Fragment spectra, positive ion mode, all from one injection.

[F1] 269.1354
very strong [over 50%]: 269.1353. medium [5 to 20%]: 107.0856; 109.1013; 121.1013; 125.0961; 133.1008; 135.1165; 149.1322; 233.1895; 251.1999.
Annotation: By mass alone: 133.1008 C10H13+, 125.0961 C8H13O+, 109.1013 C8H13+, 107.0856 C8H11+. Observed at 4.2 min.

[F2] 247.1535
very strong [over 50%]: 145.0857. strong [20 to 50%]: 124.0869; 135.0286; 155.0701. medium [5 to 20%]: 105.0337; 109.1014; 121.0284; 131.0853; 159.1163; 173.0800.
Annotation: By mass alone: 145.0857 C7H13O3+, 124.0869 C6H10N3+, 109.1014 C8H13+. Observed at 4.2 min.

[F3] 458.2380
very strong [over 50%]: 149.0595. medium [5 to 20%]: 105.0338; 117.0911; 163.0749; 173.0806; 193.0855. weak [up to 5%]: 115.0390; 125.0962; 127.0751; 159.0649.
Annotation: By mass alone: 117.0911 C6H13O2+. Observed at 4.2 min.

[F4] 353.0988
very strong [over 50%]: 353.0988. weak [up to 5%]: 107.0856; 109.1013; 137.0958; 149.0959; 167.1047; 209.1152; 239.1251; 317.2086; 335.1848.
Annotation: By mass alone: 149.0959 C10H13O+, 137.0958 C9H13O+, 109.1013 C8H13+, 107.0856 C8H11+. Observed at 4.2 min.

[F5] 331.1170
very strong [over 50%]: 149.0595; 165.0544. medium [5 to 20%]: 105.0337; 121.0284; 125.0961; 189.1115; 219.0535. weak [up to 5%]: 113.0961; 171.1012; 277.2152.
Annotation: By mass alone: 125.0961 C8H13O+. Observed at 4.2 min.

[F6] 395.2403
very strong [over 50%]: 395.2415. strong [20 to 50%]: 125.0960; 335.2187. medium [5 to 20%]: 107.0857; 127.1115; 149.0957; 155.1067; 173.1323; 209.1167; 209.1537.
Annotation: By mass alone: 173.1323 C13H17+, 155.1067 C9H15O2+, 127.1115 C8H15O+, 125.0960 C8H13O+, 107.0857 C8H11+. Observed at 4.2 min.

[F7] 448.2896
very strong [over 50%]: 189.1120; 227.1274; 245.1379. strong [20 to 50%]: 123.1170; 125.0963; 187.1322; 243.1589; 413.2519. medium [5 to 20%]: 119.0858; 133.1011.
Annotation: By mass alone: 133.1011 C10H13+, 125.0963 C8H13O+, 123.1170 C9H15+, 119.0858 C9H11+. Observed at 4.2 min.

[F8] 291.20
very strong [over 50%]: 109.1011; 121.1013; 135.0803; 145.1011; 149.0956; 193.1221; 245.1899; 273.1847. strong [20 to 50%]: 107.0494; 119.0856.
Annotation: Unassigned. Observed at 4.3 min.

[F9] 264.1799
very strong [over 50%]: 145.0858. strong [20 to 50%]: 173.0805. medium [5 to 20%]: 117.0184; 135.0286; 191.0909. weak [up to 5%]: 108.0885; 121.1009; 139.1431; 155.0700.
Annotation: By mass alone: 145.0858 C7H13O3+. Observed at 4.3 min.

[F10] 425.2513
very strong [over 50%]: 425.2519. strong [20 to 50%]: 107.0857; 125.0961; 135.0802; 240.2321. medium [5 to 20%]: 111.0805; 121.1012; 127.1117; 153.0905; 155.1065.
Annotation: By mass alone: 155.1065 C9H15O2+, 135.0802 C9H11O+, 127.1117 C8H15O+, 125.0961 C8H13O+, 111.0805 C7H11O+, 107.0857 C8H11+. Observed at 4.3 min.

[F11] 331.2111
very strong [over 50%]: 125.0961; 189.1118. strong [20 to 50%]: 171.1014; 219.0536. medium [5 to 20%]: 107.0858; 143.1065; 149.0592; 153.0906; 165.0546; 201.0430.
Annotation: By mass alone: 171.1014 C9H15O3+, 143.1065 C8H15O2+, 125.0961 C8H13O+, 107.0858 C8H11+. Observed at 4.3 min.

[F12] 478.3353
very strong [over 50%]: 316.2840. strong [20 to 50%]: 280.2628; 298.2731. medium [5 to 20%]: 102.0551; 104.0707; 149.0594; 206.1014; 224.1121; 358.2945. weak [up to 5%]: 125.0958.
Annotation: By mass alone: 104.0707 C4H10NO2+, 102.0551 C4H8NO2+. Observed at 4.3 min.

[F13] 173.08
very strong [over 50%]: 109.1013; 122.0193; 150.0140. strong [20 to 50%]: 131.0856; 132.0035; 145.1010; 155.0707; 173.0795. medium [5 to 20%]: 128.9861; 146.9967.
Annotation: By mass alone: 155.0707 C8H11O3+. Observed at 4.3 min.

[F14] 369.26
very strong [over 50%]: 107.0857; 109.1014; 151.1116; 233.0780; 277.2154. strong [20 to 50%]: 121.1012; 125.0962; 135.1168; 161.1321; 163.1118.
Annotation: By mass alone: 163.1118 C11H15O+, 161.1321 C12H17+, 151.1116 C10H15O+, 135.1168 C10H15+, 125.0962 C8H13O+, 109.1014 C8H13+, 107.0857 C8H11+. Observed at 4.3 min.

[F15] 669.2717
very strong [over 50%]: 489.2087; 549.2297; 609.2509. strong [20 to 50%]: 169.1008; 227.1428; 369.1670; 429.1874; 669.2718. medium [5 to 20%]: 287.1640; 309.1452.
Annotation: By mass alone: 169.1008 C13H13+. Observed at 4.3 min.

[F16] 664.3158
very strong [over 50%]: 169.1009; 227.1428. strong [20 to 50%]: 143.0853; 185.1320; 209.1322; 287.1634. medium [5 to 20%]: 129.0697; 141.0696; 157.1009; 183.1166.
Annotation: By mass alone: 169.1009 C13H13+, 157.1009 C12H13+, 143.0853 C11H11+, 141.0696 C11H9+, 129.0697 C10H9+. Observed at 4.3 min.

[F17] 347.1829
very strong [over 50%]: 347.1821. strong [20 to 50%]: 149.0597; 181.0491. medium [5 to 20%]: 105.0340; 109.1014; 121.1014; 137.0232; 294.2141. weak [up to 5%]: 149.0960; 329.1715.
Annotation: By mass alone: 149.0960 C10H13O+, 109.1014 C8H13+. Observed at 4.3 min.

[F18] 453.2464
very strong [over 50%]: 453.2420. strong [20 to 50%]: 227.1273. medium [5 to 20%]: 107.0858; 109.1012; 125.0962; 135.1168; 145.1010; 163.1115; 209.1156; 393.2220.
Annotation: Possibly a dimer of the ion at 227.1273. By mass alone: 163.1115 C11H15O+, 145.1010 C11H13+, 135.1168 C10H15+, 125.0962 C8H13O+, 109.1012 C8H13+, 107.0858 C8H11+. Observed at 4.3 min.

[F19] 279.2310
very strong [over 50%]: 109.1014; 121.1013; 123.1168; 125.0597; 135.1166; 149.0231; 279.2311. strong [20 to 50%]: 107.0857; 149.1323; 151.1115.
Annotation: By mass alone: 151.1115 C10H15O+, 149.1323 C11H17+, 135.1166 C10H15+, 125.0597 C7H9O2+, 123.1168 C9H15+, 109.1014 C8H13+, 107.0857 C8H11+. Observed at 4.3 min.

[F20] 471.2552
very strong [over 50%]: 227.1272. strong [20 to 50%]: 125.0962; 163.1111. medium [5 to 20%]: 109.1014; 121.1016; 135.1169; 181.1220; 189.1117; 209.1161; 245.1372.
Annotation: By mass alone: 135.1169 C10H15+, 125.0962 C8H13O+, 109.1014 C8H13+. Observed at 4.3 min.

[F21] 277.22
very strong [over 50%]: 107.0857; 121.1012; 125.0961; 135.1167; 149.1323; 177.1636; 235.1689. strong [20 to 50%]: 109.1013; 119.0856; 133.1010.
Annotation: No annotation. Observed at 4.3 min.

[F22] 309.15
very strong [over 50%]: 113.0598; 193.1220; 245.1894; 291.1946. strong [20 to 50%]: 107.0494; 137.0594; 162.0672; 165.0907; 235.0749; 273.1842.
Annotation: By mass alone: 113.0598 C6H9O2+, 107.0494 C7H7O+. Observed at 4.3 min.

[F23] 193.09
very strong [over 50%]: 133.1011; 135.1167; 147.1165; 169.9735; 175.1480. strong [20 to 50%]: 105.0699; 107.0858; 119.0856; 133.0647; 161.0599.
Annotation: By mass alone: 147.1165 C11H15+, 133.1011 C10H13+. Observed at 4.3 min.

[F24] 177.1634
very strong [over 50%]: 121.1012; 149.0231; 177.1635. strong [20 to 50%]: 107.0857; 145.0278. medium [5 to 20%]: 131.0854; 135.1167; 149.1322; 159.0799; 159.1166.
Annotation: By mass alone: 149.1322 C11H17+, 135.1167 C10H15+, 107.0857 C8H11+. Observed at 4.3 min.

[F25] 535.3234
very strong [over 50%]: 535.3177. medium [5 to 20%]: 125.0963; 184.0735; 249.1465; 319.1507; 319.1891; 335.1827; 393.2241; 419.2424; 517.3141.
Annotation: By mass alone: 125.0963 C8H13O+. Observed at 4.4 min.

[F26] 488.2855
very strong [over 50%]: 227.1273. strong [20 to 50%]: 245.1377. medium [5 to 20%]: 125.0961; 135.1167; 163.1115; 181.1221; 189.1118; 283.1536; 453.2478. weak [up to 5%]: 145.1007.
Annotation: By mass alone: 163.1115 C11H15O+, 135.1167 C10H15+, 125.0961 C8H13O+. Observed at 4.4 min.

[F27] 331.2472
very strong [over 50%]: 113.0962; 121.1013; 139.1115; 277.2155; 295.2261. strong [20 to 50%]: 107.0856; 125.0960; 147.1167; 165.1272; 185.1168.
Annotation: By mass alone: 147.1167 C11H15+, 139.1115 C9H15O+, 125.0960 C8H13O+, 113.0962 C7H13O+, 107.0856 C8H11+. Observed at 4.4 min.

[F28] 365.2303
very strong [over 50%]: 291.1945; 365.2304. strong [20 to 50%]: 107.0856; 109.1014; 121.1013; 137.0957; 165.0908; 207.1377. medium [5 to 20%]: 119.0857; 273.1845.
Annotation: By mass alone: 137.0957 C9H13O+, 119.0857 C9H11+, 109.1014 C8H13+, 107.0856 C8H11+. Observed at 4.4 min.

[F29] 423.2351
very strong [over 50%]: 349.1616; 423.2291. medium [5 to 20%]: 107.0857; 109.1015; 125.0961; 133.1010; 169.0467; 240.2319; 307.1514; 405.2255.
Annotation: By mass alone: 133.1010 C10H13+, 125.0961 C8H13O+, 109.1015 C8H13+, 107.0857 C8H11+. Observed at 4.4 min.

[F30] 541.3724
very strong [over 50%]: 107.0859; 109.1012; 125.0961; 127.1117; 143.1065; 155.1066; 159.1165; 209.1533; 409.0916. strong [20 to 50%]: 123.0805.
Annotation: By mass alone: 159.1165 C12H15+, 155.1066 C9H15O2+, 143.1065 C8H15O2+, 127.1117 C8H15O+, 125.0961 C8H13O+, 123.0805 C8H11O+, 109.1012 C8H13+, 107.0859 C8H11+. Observed at 4.4 min.

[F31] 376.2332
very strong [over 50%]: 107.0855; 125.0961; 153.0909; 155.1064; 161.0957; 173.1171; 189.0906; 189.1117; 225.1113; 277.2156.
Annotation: By mass alone: 173.1171 C9H17O3+, 155.1064 C9H15O2+, 125.0961 C8H13O+, 107.0855 C8H11+. Observed at 4.4 min.

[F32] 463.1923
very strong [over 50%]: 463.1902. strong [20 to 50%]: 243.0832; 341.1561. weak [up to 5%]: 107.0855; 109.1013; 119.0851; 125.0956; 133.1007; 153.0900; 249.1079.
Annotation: By mass alone: 133.1007 C10H13+, 119.0851 C9H11+, 109.1013 C8H13+, 107.0855 C8H11+. Observed at 4.4 min.

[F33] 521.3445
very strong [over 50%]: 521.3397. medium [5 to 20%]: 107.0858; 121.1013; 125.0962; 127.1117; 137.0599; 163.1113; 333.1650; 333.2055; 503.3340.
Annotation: By mass alone: 163.1113 C11H15O+, 137.0599 C8H9O2+, 127.1117 C8H15O+, 125.0962 C8H13O+, 107.0858 C8H11+. Observed at 4.4 min.

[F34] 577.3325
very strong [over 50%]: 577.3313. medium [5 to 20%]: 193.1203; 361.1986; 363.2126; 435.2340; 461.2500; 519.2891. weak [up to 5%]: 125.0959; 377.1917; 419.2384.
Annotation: By mass alone: 125.0959 C8H13O+. Observed at 4.4 min.

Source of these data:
Organisms in the study include: Homo sapiens, Felis catus
MS platform: qExactive
Study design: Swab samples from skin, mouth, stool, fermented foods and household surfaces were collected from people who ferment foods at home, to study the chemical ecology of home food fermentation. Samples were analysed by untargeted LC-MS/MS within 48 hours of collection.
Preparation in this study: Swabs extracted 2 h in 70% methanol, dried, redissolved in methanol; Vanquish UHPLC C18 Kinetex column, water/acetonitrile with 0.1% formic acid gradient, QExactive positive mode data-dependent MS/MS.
Extract: 70% methanol swab extract
Method: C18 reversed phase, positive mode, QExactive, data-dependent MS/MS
Project: Fermentation Festival Samples GNPS
Accession: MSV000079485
